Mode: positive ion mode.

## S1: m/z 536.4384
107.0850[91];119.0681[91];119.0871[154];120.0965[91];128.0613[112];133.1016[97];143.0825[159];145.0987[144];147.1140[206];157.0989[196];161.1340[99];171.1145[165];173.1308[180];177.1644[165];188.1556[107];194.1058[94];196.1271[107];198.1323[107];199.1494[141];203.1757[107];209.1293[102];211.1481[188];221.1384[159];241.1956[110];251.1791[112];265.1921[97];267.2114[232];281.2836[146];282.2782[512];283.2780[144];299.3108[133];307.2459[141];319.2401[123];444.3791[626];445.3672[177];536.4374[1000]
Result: Low-mass fragments fit 133.1016 C10H13+, 107.0850 C8H11+. tR 10.0 min.

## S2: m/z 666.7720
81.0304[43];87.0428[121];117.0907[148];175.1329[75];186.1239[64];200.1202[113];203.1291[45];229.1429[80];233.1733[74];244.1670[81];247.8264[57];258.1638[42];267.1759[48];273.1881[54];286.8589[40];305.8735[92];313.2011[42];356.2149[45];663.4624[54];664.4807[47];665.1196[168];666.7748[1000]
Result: Reads as inorganic or metal-containing ion. A better scan would help confirm this. tR 10.0 min.

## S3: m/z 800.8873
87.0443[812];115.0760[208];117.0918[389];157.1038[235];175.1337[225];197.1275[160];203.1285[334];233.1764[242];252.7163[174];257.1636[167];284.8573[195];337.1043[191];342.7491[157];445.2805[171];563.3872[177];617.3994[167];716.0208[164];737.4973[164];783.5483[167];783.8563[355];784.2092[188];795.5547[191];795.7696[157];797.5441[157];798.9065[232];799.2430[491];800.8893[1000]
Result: Low-mass fragments fit 115.0760 C6H11O2+, 87.0443 C4H7O2+. tR 10.1 min.

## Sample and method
Source: Homo sapiens
Instrument: maXis
Material: feces
Dataset: Danone fermentation study
Keywords: fecal, fermentation, fermented foods
